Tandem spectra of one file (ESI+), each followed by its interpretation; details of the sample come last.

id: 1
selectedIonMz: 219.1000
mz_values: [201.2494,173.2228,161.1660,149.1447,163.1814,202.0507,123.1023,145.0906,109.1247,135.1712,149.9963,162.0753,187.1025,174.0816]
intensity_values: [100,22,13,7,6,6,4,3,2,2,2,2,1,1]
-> Ion formula C13H15O3+; adduct and structure open. This scan alone may not settle the call. Some main peaks are unassigned, so the spectrum may be mixed. RT 393 s.

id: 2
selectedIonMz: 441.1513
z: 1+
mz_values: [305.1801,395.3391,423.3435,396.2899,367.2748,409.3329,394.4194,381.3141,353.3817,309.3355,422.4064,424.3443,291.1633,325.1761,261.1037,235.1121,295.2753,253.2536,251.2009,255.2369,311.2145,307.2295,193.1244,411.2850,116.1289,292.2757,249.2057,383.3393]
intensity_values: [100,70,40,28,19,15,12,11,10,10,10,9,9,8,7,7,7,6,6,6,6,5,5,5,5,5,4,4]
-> Best ion formula, uncertain: C22H26NaO8+. Some main peaks are unassigned, so the spectrum may be mixed. RT 402 s.

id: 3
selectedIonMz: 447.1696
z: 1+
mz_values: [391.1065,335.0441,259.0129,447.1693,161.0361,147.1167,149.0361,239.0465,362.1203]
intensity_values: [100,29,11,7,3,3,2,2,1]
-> Precursor loses C4H8 to 391.1065. Formula candidates: C20H33O7P2+ (score 0.24, explains 100%). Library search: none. RT 574 s.

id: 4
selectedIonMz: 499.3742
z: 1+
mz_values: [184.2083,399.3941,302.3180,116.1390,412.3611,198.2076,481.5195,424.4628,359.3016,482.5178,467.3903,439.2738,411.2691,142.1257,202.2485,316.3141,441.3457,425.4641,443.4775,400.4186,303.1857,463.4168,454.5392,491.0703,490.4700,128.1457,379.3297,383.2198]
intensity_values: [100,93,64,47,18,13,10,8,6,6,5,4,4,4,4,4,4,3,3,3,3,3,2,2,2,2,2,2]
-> Ion formula C27H51N2O6+; adduct and structure open. This scan alone may not settle the call. RT 571 s.

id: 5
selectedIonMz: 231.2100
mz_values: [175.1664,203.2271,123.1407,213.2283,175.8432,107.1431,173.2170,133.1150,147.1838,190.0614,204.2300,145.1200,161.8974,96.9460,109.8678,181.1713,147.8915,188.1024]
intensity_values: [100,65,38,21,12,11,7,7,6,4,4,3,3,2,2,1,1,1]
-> Best ion formula, uncertain: C17H27+. This scan alone may not settle the call. Some main peaks are unassigned, so the spectrum may be mixed. RT 549 s.

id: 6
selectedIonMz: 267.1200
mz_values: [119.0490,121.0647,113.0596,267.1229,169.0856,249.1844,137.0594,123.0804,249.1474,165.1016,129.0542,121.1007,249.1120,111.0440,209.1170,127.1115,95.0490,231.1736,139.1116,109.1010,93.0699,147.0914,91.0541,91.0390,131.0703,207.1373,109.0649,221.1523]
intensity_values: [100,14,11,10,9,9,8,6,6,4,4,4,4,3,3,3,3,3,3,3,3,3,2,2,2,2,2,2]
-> Best ion formula, uncertain: C12H20NaO5+. This spectrum alone may not be enough to confirm it. Confidence 0.52. RT 429 s.
Assigned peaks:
113.0596: C6H9O2+
119.0490: C8H7O+
121.0647: C8H9O+
123.0804: C8H11O+
129.0542: C6H9O3+
137.0594: C8H9O2+
169.0856: C9H13O3+ (loss of C3H7NaO2)
267.1229: C12H20NaO5+ (precursor)

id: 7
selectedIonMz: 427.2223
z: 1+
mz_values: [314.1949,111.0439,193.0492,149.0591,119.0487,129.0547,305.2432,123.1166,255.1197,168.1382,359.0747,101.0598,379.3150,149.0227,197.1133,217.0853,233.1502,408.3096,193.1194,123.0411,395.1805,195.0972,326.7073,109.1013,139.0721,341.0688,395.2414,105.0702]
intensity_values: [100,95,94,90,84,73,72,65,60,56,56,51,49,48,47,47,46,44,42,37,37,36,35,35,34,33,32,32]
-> Fragments with one fitting formula: 129.0547 C6H9O3+, 123.1166 C9H15+, 109.1013 C8H13+, 105.0702 C8H9+, 101.0598 C5H9O2+. No formula scored well. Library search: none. RT 618 s.

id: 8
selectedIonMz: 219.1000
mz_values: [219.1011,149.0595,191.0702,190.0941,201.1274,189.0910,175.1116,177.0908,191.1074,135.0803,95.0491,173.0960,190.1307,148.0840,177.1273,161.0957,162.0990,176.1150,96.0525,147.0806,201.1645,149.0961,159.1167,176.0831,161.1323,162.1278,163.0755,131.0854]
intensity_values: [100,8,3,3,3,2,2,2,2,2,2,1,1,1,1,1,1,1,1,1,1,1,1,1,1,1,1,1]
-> Ion C13H15O3+, likely [M+H]+ of C13H14O3; structure open. Confidence 0.75. RT 534 s.
Assigned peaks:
95.0491: C6H7O+
131.0854: C10H11+ (loss of C3H4O3)
135.0803: C9H11O+ (loss of C4H4O2)
147.0806: C10H11O+ (loss of C3H4O2)
149.0595: C9H9O2+ (loss of C4H6O)
149.0961: C10H13O+ (loss of C3H2O2)
161.0957: C11H13O+ (loss of C2H2O2)
163.0755: C10H11O2+ (loss of C3H4O)
173.0960: C12H13O+ (loss of CH2O2)
175.1116: C12H15O+ (loss of CO2)
177.0908: C11H13O2+ (loss of C2H2O)
189.0910: C12H13O2+ (loss of CH2O)
191.0702: C11H11O3+ (loss of C2H4)
191.1074: C12H15O2+ (loss of CO)
219.1011: C13H15O3+ (precursor)

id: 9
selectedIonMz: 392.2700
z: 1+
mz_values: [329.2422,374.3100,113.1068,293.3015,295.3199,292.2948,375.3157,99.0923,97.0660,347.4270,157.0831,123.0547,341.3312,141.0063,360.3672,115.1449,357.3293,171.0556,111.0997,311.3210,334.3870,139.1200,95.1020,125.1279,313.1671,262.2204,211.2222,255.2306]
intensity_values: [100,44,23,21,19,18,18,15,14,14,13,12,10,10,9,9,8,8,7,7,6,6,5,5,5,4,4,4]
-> Fragments with one fitting formula: 113.1068 C6H13N2+, 99.0923 C5H11N2+. No formula scored well. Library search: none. RT 357 s.

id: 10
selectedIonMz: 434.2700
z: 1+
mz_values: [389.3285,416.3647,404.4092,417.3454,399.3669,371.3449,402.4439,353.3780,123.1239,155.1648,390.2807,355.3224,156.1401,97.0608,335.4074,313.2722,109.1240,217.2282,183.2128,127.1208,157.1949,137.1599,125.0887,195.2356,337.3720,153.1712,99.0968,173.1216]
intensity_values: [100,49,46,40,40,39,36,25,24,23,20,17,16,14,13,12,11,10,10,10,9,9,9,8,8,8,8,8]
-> Precursor loses CO2 to 390.2807. Fragments with one fitting formula: 157.1949 C11H25+. No formula scored well. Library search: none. RT 347 s.

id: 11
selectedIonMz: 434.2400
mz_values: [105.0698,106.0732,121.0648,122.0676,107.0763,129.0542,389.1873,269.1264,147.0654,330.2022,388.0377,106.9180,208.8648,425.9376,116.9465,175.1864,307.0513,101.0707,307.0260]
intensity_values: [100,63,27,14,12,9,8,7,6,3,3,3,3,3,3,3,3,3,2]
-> Fragments with one fitting formula: 121.0648 C8H9O+, 105.0698 C8H9+. Formula candidates: C19H37N3O6P+ (score 0.14, explains 59%). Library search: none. RT 469 s.

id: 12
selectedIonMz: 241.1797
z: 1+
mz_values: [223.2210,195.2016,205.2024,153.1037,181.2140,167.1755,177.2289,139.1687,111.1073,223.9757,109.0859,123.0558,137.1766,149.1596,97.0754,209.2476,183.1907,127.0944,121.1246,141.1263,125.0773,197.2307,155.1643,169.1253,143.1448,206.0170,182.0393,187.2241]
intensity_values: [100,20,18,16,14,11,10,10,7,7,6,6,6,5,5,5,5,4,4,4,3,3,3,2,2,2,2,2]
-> Ion formula C14H25O3+; adduct and structure open. This scan alone may not settle the call. Some main peaks are unassigned, so the spectrum may be mixed. RT 536 s.

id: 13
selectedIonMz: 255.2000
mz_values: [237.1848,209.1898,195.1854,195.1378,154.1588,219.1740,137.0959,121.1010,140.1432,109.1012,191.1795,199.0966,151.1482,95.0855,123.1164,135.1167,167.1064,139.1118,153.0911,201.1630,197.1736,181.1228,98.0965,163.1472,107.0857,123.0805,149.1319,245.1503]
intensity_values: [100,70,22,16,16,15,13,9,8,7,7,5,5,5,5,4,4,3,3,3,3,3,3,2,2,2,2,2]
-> No formula scored well. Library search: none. RT 588 s.

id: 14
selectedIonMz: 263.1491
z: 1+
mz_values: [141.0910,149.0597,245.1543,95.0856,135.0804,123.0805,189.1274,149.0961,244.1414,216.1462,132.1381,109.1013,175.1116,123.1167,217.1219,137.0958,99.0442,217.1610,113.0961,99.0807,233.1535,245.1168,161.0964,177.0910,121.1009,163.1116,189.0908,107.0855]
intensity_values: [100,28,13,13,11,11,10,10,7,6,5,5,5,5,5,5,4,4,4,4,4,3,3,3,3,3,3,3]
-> Fragments with one fitting formula: 141.0910 C8H13O2+, 132.1381 C7H18NO+, 123.1167 C9H15+, 109.1013 C8H13+, 95.0856 C7H11+. Formula candidates: C12H23O6+ (score 0.22, explains 70%). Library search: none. RT 608 s.

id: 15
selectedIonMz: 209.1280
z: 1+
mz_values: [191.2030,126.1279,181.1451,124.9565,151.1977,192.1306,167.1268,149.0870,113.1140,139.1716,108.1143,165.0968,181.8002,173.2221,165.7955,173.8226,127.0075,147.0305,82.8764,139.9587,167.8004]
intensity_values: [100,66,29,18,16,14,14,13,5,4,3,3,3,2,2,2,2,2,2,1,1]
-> Ion formula C11H17N2O2+; adduct and structure open. This scan alone may not settle the call. Some main peaks are unassigned, so the spectrum may be mixed. RT 496 s.

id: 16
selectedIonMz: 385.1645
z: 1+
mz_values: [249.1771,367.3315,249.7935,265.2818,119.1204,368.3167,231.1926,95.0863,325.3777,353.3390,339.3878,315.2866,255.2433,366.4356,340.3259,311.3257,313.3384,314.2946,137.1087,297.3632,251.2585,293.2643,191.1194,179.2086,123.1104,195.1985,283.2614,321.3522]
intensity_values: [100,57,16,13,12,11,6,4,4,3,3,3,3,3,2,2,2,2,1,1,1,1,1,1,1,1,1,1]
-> Ion formula C22H25O6+; adduct and structure open. This scan alone may not settle the call. Some main peaks are unassigned, so the spectrum may be mixed. RT 416 s.

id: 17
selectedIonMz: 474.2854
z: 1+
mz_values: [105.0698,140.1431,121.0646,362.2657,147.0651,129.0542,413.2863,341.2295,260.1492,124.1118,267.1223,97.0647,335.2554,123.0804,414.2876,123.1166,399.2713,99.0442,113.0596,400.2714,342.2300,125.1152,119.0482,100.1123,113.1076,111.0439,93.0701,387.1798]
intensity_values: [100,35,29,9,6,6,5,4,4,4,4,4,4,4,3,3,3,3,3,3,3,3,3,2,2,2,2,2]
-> Fragments with one fitting formula: 140.1431 C9H18N+, 105.0698 C8H9+. No formula scored well. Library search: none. RT 433 s.

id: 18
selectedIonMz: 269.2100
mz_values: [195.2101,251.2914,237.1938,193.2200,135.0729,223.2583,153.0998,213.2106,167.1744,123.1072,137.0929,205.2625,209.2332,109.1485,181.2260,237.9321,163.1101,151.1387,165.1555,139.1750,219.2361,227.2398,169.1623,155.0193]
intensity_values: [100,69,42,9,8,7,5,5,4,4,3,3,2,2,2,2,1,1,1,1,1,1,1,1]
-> Ion formula C16H29O3+; adduct and structure open. This scan alone may not settle the call. Some main peaks are unassigned, so the spectrum may be mixed. RT 550 s.

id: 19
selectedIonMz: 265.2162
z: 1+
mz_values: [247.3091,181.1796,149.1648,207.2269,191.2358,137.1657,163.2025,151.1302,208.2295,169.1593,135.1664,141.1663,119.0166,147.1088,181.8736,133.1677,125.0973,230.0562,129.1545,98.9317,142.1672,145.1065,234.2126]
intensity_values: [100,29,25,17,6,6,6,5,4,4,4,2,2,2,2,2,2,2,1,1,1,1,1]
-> Best ion formula, uncertain: C17H29O2+. This scan alone may not settle the call. Some main peaks are unassigned, so the spectrum may be mixed. RT 633 s.

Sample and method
Source: Homo sapiens
Mass spectrometer: LTQ Orbitrap Velos
Time: 48 h
Material: primary human airway epithelial cells
Treatment: icMERS-CoV infection
Method: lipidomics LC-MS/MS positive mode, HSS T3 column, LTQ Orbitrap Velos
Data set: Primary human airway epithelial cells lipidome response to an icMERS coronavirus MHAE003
